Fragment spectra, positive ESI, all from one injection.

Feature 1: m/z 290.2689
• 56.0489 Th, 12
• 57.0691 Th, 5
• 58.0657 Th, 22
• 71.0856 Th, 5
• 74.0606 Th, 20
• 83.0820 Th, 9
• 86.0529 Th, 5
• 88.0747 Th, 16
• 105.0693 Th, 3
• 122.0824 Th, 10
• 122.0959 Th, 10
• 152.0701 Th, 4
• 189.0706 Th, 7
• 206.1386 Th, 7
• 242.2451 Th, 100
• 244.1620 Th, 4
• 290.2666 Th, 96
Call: By mass alone: 88.0747 C4H10NO+, 74.0606 C3H8NO+, 58.0657 C3H8N+, 57.0691 C4H9+, 56.0489 C3H6N+. Formula: undetermined. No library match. RT = 1544 s

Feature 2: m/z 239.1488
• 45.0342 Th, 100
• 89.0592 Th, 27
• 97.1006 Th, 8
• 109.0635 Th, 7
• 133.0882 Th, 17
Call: Likely pentaethylene glycol, OCCOCCOCCOCCOCCO or a close isomer (C10H22O6, [M+H]+). Likely class: Organooxygen compounds. RT = 1548 s.
Structure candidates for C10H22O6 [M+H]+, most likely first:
  pentaethylene glycol, OCCOCCOCCOCCOCCO (38%)
  something else (62%)
Peaks:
  m/z 45.0342 C2H5O+
  m/z 89.0592 C4H9O2+
  m/z 97.1006 C7H13+

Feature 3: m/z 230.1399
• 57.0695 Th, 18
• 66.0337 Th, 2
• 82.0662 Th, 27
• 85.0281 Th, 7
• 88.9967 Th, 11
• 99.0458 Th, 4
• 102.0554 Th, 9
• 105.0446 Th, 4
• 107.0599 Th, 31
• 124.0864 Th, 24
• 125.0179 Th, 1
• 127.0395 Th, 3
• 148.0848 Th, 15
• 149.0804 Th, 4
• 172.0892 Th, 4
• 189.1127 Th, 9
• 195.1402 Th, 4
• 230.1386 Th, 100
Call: Tentative composition C12H16N5+. Another ion of the same compound would help confirm this. RT = 1551 s.
Peaks:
  m/z 57.0695 C4H9+
  m/z 66.0337 C4H4N+
  m/z 105.0446 C6H5N2+
  m/z 107.0599 C6H7N2+
  m/z 124.0864 C6H10N3+
  m/z 189.1127 C10H13N4+ loss of C2H3N
  m/z 230.1386 precursor

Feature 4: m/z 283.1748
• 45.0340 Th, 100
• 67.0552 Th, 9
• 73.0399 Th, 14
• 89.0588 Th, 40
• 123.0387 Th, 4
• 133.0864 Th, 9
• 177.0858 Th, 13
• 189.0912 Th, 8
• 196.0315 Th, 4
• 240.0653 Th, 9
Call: Ion C12H27O7+, likely [M+H]+ of C12H26O7; structure open. This scan alone may not settle the call. RT = 1555 s.
Structure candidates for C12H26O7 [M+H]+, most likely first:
  Hexaethylene glycol, OCCOCCOCCOCCOCCOCCO (21%)
  something else (79%)
Peaks:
  m/z 45.0340 C2H5O+
  m/z 89.0588 C4H9O2+
  m/z 133.0864 C6H13O3+

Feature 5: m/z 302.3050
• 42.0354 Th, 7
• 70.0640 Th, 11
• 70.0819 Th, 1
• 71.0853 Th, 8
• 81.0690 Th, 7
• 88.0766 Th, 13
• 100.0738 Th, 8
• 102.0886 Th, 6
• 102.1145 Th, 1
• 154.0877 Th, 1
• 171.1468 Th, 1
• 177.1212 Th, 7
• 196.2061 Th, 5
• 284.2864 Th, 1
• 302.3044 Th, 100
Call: Ion C18H40NO2+, likely [M+H]+ of C18H39NO2; structure open. RT = 1556 s

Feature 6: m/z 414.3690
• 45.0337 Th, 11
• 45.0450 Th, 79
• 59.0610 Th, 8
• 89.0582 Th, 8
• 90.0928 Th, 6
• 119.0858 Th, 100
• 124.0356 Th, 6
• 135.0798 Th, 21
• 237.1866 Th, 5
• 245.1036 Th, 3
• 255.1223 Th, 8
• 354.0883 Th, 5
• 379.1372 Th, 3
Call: Formula candidates: C23H48N3O3+, score 0.64. The first would be C23H47N3O3 as [M+H]+. Under C23H48N3O3+: fragment formulas: 135.0798 C9H11O+, 119.0858 C9H11+, 59.0610 C2H7N2+, 45.0337 C2H5O+. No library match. RT = 1558 s

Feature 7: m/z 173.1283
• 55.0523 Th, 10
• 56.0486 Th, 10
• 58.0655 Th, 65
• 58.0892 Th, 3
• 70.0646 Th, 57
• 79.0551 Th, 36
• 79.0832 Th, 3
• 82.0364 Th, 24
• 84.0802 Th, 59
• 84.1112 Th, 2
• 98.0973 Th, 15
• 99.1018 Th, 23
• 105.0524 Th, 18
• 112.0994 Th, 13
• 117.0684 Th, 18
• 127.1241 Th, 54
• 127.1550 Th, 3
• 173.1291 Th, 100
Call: Ion C8H17N2O2+, likely [M+H]+ of C8H16N2O2; structure open. This scan alone may not settle the call. RT = 1559 s.
Peaks:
  m/z 56.0486 C3H6N+
  m/z 58.0655 C3H8N+
  m/z 70.0646 C4H8N+
  m/z 79.0551 C6H7+ loss of C2H10N2O2
  m/z 84.0802 C5H10N+ loss of C3H7NO2
  m/z 98.0973 C6H12N+ loss of C2H5NO2
  m/z 173.1291 precursor

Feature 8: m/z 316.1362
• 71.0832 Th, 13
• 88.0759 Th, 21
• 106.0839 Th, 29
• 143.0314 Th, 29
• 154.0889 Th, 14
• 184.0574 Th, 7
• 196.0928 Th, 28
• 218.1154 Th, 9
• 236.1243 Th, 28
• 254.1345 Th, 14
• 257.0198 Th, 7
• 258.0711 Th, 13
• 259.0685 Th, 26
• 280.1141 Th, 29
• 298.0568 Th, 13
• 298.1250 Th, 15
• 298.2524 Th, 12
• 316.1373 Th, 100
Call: Composition C12H23NNaO7+; not identified further. This scan alone may not settle the call. RT = 1560 s.
Peaks:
  m/z 88.0759 C4H10NO+
  m/z 143.0314 C4H8NaO4+
  m/z 184.0574 C6H11NNaO4+
  m/z 236.1243 C11H19NNaO3+ loss of CH4O4
  m/z 254.1345 C11H21NNaO4+ loss of CH2O3
  m/z 298.1250 C12H21NNaO6+ loss of H2O
  m/z 316.1373 precursor

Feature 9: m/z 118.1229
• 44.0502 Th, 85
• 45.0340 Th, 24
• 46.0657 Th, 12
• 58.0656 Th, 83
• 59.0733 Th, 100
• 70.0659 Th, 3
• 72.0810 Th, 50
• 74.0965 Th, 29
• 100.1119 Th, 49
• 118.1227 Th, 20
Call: [M+H]+ of C6H15NO, probably N,N-Diethylethanolamine, CCN(CC)CCO. Likely class: Organonitrogen compounds. RT = 1561 s.
Structure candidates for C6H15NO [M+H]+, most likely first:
  N,N-Diethylethanolamine, CCN(CC)CCO (80%)
  something else (20%)
Peaks:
  m/z 44.0502 C2H6N+ loss of C4H10O
  m/z 45.0340 C2H5O+ loss of C4H11N
  m/z 46.0657 C2H8N+ loss of C4H8O
  m/z 58.0656 C3H8N+ loss of C3H8O
  m/z 72.0810 C4H10N+ loss of C2H6O
  m/z 74.0965 C4H12N+ loss of C2H4O
  m/z 100.1119 C6H14N+ loss of H2O
  m/z 118.1227 precursor

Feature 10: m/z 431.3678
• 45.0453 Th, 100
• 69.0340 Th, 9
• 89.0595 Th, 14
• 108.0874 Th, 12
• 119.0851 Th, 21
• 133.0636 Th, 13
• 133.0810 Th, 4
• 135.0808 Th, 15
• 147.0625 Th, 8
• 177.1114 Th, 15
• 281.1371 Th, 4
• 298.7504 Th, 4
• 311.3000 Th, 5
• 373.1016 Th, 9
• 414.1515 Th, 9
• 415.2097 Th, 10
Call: By mass alone: 135.0808 C9H11O+, 119.0851 C9H11+, 89.0595 C4H9O2+, 69.0340 C4H5O+. Formula: undetermined. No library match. RT = 1565 s

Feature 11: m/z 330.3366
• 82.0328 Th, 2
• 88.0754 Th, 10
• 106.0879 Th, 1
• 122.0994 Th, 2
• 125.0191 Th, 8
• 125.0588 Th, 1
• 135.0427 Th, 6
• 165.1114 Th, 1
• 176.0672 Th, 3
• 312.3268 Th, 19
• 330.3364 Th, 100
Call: Composition C20H44NO2+; not identified further. RT = 1569 s.
Structure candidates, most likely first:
  eicosanoate, CCCCCCCCCCCCCCCCCCCC(=O)O as [M+NH4]+ (30%)
  N,N-dimethyl-Safingol, CCCCCCCCCCCCCCCC(O)C(CO)N(C)C as [M+H]+ (5%)
  something else (65%)
Peaks:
  m/z 88.0754 C4H10NO+
  m/z 312.3268 C20H42NO+ loss of H2O
  m/z 330.3364 precursor

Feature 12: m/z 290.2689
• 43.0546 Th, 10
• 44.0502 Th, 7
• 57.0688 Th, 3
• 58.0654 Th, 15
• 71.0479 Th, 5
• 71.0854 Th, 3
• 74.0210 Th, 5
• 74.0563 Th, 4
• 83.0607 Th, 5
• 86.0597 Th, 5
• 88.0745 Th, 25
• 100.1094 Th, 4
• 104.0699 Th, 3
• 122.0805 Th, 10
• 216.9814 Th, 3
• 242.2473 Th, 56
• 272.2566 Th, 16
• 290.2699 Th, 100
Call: Tentatively N,N-bis(2-hydroxyethyl)dodecan-1-amine oxide, CCCCCCCCCCCC[N+]([O-])(CCO)CCO or a related isomer (C16H35NO3, [M+H]+). RT = 1577 s.
Structure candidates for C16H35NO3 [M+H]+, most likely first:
  N,N-bis(2-hydroxyethyl)dodecan-1-amine oxide, CCCCCCCCCCCC[N+]([O-])(CCO)CCO (63%)
  something else (37%)
Peaks:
  m/z 43.0546 C3H7+
  m/z 44.0502 C2H6N+
  m/z 58.0654 C3H8N+
  m/z 71.0854 C5H11+
  m/z 86.0597 C4H8NO+
  m/z 104.0699 C4H10NO2+
  m/z 122.0805 C4H12NO3+
  m/z 242.2473 C15H32NO+ loss of CH4O2
  m/z 272.2566 C16H34NO2+ loss of H2O
  m/z 290.2699 precursor

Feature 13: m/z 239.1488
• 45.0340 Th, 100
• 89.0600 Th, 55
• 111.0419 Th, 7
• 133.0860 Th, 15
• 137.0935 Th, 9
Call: Likely pentaethylene glycol, OCCOCCOCCOCCOCCO or a close isomer (C10H22O6, [M+H]+). Likely class: Organooxygen compounds. RT = 1579 s.
Structure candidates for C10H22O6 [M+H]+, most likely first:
  pentaethylene glycol, OCCOCCOCCOCCOCCO (38%)
  something else (62%)
Peaks:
  m/z 45.0340 C2H5O+
  m/z 89.0600 C4H9O2+
  m/z 133.0860 C6H13O3+

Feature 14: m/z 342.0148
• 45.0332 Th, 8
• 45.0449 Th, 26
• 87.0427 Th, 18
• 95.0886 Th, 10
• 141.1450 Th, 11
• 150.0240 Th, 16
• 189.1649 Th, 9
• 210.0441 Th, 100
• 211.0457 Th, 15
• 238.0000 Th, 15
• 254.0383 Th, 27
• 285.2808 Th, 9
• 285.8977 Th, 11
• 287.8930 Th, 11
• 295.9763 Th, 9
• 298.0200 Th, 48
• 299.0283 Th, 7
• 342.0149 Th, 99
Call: By mass alone: 45.0332 C2H5O+. Formula: undetermined. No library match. RT = 1580 s

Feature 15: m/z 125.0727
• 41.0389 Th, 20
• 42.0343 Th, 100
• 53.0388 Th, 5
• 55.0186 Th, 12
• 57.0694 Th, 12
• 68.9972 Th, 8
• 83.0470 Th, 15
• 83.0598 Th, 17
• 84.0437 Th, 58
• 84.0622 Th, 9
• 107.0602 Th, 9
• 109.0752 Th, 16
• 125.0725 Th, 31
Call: Tentative composition C6H9N2O+. RT = 1581 s.
Peaks:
  m/z 41.0389 C3H5+ loss of C3H4N2O
  m/z 42.0343 C2H4N+ loss of C4H5NO
  m/z 53.0388 C4H5+ loss of C2H4N2O
  m/z 55.0186 C3H3O+ loss of C3H6N2
  m/z 57.0694 C4H9+ loss of C2N2O
  m/z 83.0598 C4H7N2+ loss of C2H2O
  m/z 84.0437 C4H6NO+ loss of C2H3N
  m/z 107.0602 C6H7N2+ loss of H2O

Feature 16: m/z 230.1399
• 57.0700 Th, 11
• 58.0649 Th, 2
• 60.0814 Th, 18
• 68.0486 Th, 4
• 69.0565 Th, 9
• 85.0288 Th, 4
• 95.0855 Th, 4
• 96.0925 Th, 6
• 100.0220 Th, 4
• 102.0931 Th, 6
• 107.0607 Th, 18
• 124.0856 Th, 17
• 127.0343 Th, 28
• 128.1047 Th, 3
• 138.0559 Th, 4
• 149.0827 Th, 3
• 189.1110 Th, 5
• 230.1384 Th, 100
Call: Tentative composition C12H16N5+. RT = 1584 s.
Peaks:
  m/z 57.0700 C4H9+
  m/z 58.0649 C3H8N+
  m/z 60.0814 C3H10N+
  m/z 68.0486 C4H6N+
  m/z 95.0855 C7H11+
  m/z 107.0607 C6H7N2+
  m/z 149.0827 C7H9N4+ loss of C5H7N
  m/z 230.1384 precursor

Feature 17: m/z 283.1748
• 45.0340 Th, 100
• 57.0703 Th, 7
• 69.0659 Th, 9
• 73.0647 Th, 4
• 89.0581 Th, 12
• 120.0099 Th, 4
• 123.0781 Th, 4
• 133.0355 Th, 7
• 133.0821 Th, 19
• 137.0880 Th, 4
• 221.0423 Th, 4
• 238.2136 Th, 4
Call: Tentative composition C12H27O7+. Another ion of the same compound would help confirm this. RT = 1590 s.
Peaks:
  m/z 45.0340 C2H5O+
  m/z 57.0703 C4H9+
  m/z 73.0647 C4H9O+

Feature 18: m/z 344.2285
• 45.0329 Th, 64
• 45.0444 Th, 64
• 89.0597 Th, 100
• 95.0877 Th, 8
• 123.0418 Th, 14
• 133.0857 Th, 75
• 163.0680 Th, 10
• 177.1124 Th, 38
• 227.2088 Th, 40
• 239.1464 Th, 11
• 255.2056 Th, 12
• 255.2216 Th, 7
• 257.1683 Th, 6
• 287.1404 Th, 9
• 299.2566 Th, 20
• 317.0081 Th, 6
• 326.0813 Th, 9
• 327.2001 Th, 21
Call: [M+NH4]+ of C14H30O8; best candidate, uncertain: heptaethylene glycol, OCCOCCOCCOCCOCCOCCOCCO. This scan alone may not settle the call. RT = 1592 s.
Structure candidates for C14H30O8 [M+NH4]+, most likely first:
  heptaethylene glycol, OCCOCCOCCOCCOCCOCCOCCO (53%)
  something else (47%)
Peaks:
  m/z 45.0329 C2H5O+
  m/z 89.0597 C4H9O2+
  m/z 133.0857 C6H13O3+
  m/z 177.1124 C8H17O4+
  m/z 327.2001 C14H31O8+ loss of NH3

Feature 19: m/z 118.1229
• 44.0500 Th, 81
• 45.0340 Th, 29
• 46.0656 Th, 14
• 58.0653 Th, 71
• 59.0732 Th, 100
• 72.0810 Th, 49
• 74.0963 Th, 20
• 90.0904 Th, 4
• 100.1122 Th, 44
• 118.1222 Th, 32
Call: [M+H]+ of C6H15NO, probably N,N-Diethylethanolamine, CCN(CC)CCO. RT = 1593 s.
Structure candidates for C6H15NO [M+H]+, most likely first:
  N,N-Diethylethanolamine, CCN(CC)CCO (80%)
  something else (20%)
Peaks:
  m/z 44.0500 C2H6N+ loss of C4H10O
  m/z 45.0340 C2H5O+ loss of C4H11N
  m/z 46.0656 C2H8N+ loss of C4H8O
  m/z 58.0653 C3H8N+ loss of C3H8O
  m/z 72.0810 C4H10N+ loss of C2H6O
  m/z 74.0963 C4H12N+ loss of C2H4O
  m/z 100.1122 C6H14N+ loss of H2O
  m/z 118.1222 precursor

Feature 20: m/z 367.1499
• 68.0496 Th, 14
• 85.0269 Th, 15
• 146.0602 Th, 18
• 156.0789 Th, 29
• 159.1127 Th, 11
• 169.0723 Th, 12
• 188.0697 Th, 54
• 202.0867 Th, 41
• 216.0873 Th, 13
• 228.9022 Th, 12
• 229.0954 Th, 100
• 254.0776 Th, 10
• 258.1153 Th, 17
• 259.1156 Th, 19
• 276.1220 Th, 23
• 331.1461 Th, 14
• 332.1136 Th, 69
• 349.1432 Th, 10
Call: Likely 1-beta-D-Glucopyranosyl-L-tryptophan, NC(Cc1cn(C2OC(CO)C(O)C(O)C2O)c2ccccc12)C(=O)O or a close isomer (C17H22N2O7, [M+H]+). RT = 1597 s.
Structure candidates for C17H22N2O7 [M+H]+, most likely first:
  Tryptophan 2-C-mannoside, NC(Cc1c(C2OC(CO)C(O)C(O)C2O)[nH]c2ccccc12)C(=O)O (30%)
  1-beta-D-Glucopyranosyl-L-tryptophan, NC(Cc1cn(C2OC(CO)C(O)C(O)C2O)c2ccccc12)C(=O)O (22%)
  O=C(O)C1Cc2c([nH]c3ccccc23)C(C(O)C(O)C(O)C(O)CO)N1 (3%)
  something else (45%)
Peaks:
  m/z 68.0496 C4H6N+
  m/z 146.0602 C9H8NO+
  m/z 159.1127 C7H15N2O2+
  m/z 169.0723 C8H11NO3+•
  m/z 188.0697 C11H10NO2+
  m/z 202.0867 C12H12NO2+
  m/z 216.0873 C9H14NO5+
  m/z 229.0954 C10H15NO5+•
  m/z 276.1220 C15H18NO4+ loss of C2H5NO3
  m/z 332.1136 C17H18NO6+ loss of H2O + NH3

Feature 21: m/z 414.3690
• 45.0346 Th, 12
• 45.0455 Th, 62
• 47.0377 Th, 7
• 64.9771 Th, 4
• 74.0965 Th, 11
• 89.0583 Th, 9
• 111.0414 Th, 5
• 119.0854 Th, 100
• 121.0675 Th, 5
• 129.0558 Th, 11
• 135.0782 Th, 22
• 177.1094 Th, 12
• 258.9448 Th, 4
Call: By mass alone: 119.0854 C9H11+, 74.0965 C4H12N+. Formula candidates: C23H48N3O3+, score 0.35. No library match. RT = 1602 s

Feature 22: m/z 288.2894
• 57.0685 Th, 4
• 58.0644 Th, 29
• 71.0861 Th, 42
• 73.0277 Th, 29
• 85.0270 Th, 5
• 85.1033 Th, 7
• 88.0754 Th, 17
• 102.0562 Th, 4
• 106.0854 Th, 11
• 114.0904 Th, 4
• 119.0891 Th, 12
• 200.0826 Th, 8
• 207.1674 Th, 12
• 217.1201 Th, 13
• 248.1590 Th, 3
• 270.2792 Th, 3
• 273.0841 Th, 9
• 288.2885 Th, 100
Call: Composition C17H38NO2+; not identified further. RT = 1603 s.
Structure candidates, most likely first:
  FA 17:0, CCCCCCCCCCCCCCCCC(=O)O as [M+NH4]+ (29%)
  Methyl hexadecanoate, CCCCCCCCCCCCCCCC(=O)OC as [M+NH4]+ (16%)
  2-(2-tridecoxyethoxy)ethanamine, CCCCCCCCCCCCCOCCOCCN as [M+H]+ (9%)
  something else (46%)
Peaks:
  m/z 58.0644 C3H8N+
  m/z 71.0861 C5H11+
  m/z 73.0277 C3H5O2+
  m/z 88.0754 C4H10NO+
  m/z 106.0854 C4H12NO2+
  m/z 114.0904 C6H12NO+
  m/z 270.2792 C17H36NO+ loss of H2O
  m/z 288.2885 precursor

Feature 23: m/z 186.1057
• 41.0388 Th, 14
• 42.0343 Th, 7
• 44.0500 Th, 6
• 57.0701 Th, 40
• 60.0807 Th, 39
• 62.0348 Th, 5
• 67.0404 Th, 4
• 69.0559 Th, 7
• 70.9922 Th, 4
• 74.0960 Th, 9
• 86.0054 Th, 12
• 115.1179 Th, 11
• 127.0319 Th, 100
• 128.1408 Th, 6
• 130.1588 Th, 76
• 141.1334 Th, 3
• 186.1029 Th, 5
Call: Tentative composition C8H16N3S+. RT = 1605 s.
Structure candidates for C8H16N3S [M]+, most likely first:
  C[N+](C)(C)CCc1c[nH]c(=S)[nH]1 (19%)
  C[N+](C)(C)CCn1cc[nH]c1=S (in silico) (3%)
  something else (78%)
Peaks:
  m/z 41.0388 C3H5+
  m/z 42.0343 C2H4N+
  m/z 44.0500 C2H6N+
  m/z 57.0701 C4H9+
  m/z 60.0807 C3H10N+
  m/z 74.0960 C4H12N+
  m/z 86.0054 C3H4NS+
  m/z 127.0319 C5H7N2S+ loss of C3H9N

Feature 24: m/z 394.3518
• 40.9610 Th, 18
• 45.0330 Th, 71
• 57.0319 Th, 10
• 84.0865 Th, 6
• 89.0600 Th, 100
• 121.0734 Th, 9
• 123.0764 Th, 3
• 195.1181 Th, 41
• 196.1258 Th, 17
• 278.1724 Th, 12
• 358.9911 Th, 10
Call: Ion C21H48NO5+, likely [M+NH4]+ of C21H44O5; structure open. Likely class: Organooxygen compounds. This scan alone may not settle the call. RT = 1609 s.
Structure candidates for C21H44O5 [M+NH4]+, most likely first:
  2-[2-[2-(2-tridecoxyethoxy)ethoxy]ethoxy]ethanol, CCCCCCCCCCCCCOCCOCCOCCOCCO (13%)
  CCCCCCCCCCCC(C)OCCOCCOCCOCCO (in silico) (3%)
  something else (84%)
Peaks:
  m/z 45.0330 C2H5O+

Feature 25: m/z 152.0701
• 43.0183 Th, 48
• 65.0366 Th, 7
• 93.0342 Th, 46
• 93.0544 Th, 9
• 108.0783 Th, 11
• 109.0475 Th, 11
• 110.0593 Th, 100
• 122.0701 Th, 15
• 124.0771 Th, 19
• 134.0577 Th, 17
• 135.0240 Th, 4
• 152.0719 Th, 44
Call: Ion C8H10NO2+, likely [M+H]+ of C8H9NO2; structure open. This scan alone may not settle the call. RT = 1613 s.
Structure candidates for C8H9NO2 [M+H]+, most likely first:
  Acetaminophen, CC(=O)Nc1ccc(O)cc1 (48%)
  something else (52%)
Peaks:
  m/z 43.0183 C2H3O+
  m/z 93.0342 C6H5O+ loss of C2H5NO
  m/z 110.0593 C6H8NO+ loss of C2H2O
  m/z 152.0719 precursor

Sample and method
Source: Homo sapiens
MS platform: 6545 Q-TOF LC/MS
Study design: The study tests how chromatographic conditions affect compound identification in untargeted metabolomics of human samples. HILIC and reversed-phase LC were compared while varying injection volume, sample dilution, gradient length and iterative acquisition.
Dose: 8 uL injection
Title: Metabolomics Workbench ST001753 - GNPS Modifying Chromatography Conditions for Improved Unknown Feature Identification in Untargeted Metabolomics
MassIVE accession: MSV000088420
